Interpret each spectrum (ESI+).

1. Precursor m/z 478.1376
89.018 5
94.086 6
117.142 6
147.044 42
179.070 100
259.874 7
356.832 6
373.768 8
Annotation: Ranked ion formulas (unconfirmed): C19H28NO11S+ (52% of fragment height). The first would be C19H24O11S as [M+NH4]+. Assuming C19H28NO11S+: main product ions: 179.070 C10H11O3+, 147.044 C9H7O2+. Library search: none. RT = 335 s

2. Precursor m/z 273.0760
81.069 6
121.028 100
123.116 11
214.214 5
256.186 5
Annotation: Likely formula C15H12O5 ([M+H]+, ion C15H13O5+). RT = 518 s.
Annotated peaks: 121.028 = C7H5O2+
Chance of each structure for C15H12O5 [M+H]+: 0.27 (4-methoxycarbonylphenyl) 4-hydroxybenzoate, COC(=O)c1ccc(OC(=O)c2ccc(O)cc2)cc1; 0.03 methyl 4-[(E)-3-(furan-2-yl)prop-2-enoyl]oxybenzoate, COC(=O)c1ccc(OC(=O)C=Cc2ccco2)cc1; 0.70 not listed

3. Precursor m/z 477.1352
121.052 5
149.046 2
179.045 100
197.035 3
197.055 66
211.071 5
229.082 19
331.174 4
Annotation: Ranked ion formulas (unconfirmed): C19H29N2O8S2+ (97% of fragment height). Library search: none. RT = 507 s

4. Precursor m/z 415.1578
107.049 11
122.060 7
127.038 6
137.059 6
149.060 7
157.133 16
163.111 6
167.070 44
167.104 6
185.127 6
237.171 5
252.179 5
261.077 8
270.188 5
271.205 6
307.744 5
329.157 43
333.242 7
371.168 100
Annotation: Likely formula C17H28O10 ([M+Na]+, ion C17H28NaO10+). RT = 561 s

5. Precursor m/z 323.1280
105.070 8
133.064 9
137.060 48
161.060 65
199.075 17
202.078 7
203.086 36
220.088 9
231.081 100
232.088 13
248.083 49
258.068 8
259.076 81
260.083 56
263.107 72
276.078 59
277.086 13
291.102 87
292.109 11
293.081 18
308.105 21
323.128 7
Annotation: Composition C20H19O4+; not identified further. RT = 493 s

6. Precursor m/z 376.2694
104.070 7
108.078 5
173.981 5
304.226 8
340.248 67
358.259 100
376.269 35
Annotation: Likely formula C19H37NO6 ([M+H]+, ion C19H38NO6+). RT = 568 s

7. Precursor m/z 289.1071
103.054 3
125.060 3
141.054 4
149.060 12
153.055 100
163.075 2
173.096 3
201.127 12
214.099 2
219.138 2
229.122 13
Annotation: Tentatively Loureirin D, COc1cc(O)cc(O)c1CCC(=O)c1ccc(O)cc1 or a related isomer (C16H16O5, [M+H]+). RT = 564 s.
Annotated peaks: 149.060 = C9H9O2+; 153.055 = C8H9O3+; 201.127 = C14H17O+ (loss of C2O4)

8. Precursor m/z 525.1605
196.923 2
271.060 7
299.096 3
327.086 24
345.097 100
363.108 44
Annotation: Likely formula C24H28O13 ([M+H]+, ion C24H29O13+). RT = 518 s

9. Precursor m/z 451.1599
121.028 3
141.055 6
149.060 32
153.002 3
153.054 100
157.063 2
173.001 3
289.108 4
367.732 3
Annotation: Likely formula C22H26O10 ([M+H]+, ion C22H27O10+). RT = 463 s.
Annotated peaks: 141.055 = C7H9O3+; 149.060 = C9H9O2+; 153.054 = C8H9O3+

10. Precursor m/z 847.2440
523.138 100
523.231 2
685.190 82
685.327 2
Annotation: Precursor loses C6H10O5 to 685.190, C12H20O10 to 523.138. No formula scored well. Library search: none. RT = 540 s

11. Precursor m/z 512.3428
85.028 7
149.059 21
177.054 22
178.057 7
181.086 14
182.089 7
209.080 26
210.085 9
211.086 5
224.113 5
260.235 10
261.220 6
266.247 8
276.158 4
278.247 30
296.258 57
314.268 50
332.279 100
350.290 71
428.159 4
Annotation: Best ion formula, uncertain: C24H50NO10+. RT = 523 s.
Annotated peaks: 85.028 = C4H5O2+; 149.059 = C9H9O2+; 177.054 = C10H9O3+; 181.086 = C10H13O3+; 209.080 = C11H13O4+; 261.220 = C18H29O+; 266.247 = C17H32NO+; 276.158 = C16H22NO3+; 278.247 = C18H32NO+; 314.268 = C18H36NO3+; 350.290 = C18H40NO5+

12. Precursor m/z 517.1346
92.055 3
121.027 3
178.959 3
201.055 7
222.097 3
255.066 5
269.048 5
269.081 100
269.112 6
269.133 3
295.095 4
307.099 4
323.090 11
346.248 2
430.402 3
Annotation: Tentatively 6'-Malonyl Ononin, COc1ccc(-c2coc3cc(OC4OC(COC(=O)CC(=O)O)C(O)C(O)C4O)ccc3c2=O)cc1 or a related isomer (C25H24O12, [M+H]+). Likely class: Isoflavonoids. RT = 557 s.
Annotated peaks: 201.055 = C12H9O3+; 269.081 = C16H13O4+; 323.090 = C19H15O5+
Chance of each structure for C25H24O12 [M+H]+: 0.57 6'-Malonyl Ononin, COc1ccc(-c2coc3cc(OC4OC(COC(=O)CC(=O)O)C(O)C(O)C4O)ccc3c2=O)cc1; 0.03 Cc1ccc(-c2coc3cc(OC4OC(COC(=O)CC(=O)O)C(O)C(O)C4O)cc(O)c3c2=O)cc1; 0.40 not listed

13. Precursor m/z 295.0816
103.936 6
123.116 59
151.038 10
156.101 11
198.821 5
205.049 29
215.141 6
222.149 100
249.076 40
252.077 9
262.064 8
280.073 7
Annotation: Composition C14H15O7+; not identified further. This scan alone may not settle the call. RT = 596 s

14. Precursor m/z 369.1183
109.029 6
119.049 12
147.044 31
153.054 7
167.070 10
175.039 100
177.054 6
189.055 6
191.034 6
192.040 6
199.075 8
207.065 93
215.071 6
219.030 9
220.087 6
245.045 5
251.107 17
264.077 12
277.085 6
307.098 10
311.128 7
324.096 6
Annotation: Likely formula C17H20O9 ([M+H]+, ion C17H21O9+). RT = 580 s.
Annotated peaks: 109.029 = C6H5O2+; 119.049 = C8H7O+; 147.044 = C9H7O2+; 153.054 = C8H9O3+; 167.070 = C9H11O3+; 175.039 = C10H7O3+; 177.054 = C10H9O3+; 189.055 = C11H9O3+; 191.034 = C10H7O4+; 199.075 = C13H11O2+; 207.065 = C11H11O4+

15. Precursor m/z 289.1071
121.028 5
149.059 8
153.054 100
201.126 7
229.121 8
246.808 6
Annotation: Tentatively Loureirin D, COc1cc(O)cc(O)c1CCC(=O)c1ccc(O)cc1 or a related isomer (C16H16O5, [M+H]+). RT = 592 s.
Annotated peaks: 121.028 = C7H5O2+; 149.059 = C9H9O2+; 153.054 = C8H9O3+

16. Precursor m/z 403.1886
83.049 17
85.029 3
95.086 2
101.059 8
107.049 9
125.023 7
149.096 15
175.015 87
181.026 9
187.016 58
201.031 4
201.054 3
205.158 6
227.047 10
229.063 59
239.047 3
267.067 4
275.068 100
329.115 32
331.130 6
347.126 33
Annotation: Precursor loses C4H8 to 347.126. Fragments with one fitting formula: 107.049 C7H7O+, 101.059 C5H9O2+, 83.049 C5H7O+. No formula scored well. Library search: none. RT = 608 s

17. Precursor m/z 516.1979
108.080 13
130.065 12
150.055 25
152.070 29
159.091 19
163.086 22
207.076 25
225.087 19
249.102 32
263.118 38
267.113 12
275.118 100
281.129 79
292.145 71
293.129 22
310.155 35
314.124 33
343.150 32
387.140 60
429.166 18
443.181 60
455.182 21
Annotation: Likely formula C25H29N3O9 ([M+H]+, ion C25H30N3O9+). RT = 444 s.
Annotated peaks: 108.080 = C7H10N+; 130.065 = C9H8N+; 150.055 = C8H8NO2+; 152.070 = C8H10NO2+; 159.091 = C10H11N2+; 163.086 = C9H11N2O+; 207.076 = C10H11N2O3+; 225.087 = C10H13N2O4+; 249.102 = C16H13N2O+; 275.118 = C18H15N2O+; 292.145 = C20H20O2+•; 310.155 = C20H22O3+•
Chance of each structure for C25H29N3O9 [M+H]+: 0.21 Cc1ncc(COC2OC(CO)C(O)C(O)C2O)c(C2NC(C(=O)O)Cc3c2[nH]c2ccccc32)c1O (in silico); 0.79 not listed

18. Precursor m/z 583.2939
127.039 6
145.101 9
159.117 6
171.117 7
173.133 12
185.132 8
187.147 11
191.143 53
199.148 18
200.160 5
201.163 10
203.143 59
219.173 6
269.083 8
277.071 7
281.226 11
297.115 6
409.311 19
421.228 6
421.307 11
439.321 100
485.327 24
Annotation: Fragments with one fitting formula: 159.117 C12H15+, 145.101 C11H13+, 127.039 C6H7O3+. No formula scored well. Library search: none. RT = 605 s

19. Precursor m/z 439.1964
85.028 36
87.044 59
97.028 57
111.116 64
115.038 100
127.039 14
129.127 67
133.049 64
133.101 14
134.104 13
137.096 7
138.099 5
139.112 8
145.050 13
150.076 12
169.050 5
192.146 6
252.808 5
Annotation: Best ion formula, uncertain: C22H31O9+. RT = 600 s.
Annotated peaks: 85.028 = C4H5O2+; 87.044 = C4H7O2+; 97.028 = C5H5O2+; 111.116 = C8H15+; 115.038 = C5H7O3+; 127.039 = C6H7O3+; 129.127 = C8H17O+; 133.049 = C5H9O4+; 133.101 = C10H13+; 137.096 = C9H13O+; 139.112 = C9H15O+; 145.050 = C6H9O4+; 169.050 = C8H9O4+

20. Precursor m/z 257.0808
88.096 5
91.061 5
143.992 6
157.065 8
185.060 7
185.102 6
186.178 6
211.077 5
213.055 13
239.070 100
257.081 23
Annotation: Likely formula C15H12O4 ([M+H]+, ion C15H13O4+). This scan alone may not settle the call. RT = 472 s.
Annotated peaks: 157.065 = C11H9O+; 185.060 = C12H9O2+ (loss of C3H4O2); 239.070 = C15H11O3+ (loss of H2O); 257.081 = precursor

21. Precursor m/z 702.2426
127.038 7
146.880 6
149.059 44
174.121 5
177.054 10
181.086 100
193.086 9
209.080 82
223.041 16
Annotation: Ranked ion formulas (unconfirmed): C25H45NNaO20+ (89% of fragment height). The first would be C25H45NO20 as [M+Na]+. Assuming C25H45NNaO20+: main product ions: 223.041 C5H12NaO8+, 209.080 C11H13O4+, 193.086 C11H13O3+, 181.086 C10H13O3+, 177.054 C10H9O3+, 149.059 C9H9O2+, 127.038 C6H7O3+. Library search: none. RT = 462 s

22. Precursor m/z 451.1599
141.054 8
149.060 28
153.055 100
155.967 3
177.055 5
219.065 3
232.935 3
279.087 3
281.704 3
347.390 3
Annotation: Likely formula C22H26O10 ([M+H]+, ion C22H27O10+). RT = 371 s.
Annotated peaks: 141.054 = C7H9O3+; 149.060 = C9H9O2+; 153.055 = C8H9O3+; 177.055 = C10H9O3+

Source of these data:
Species: Sorghum bicolor
Acquired on: Orbitrap Fusion
Material: root
Strain: accession PI56
Method: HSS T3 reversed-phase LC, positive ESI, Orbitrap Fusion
Dataset: Sorghum Root Metabolomics
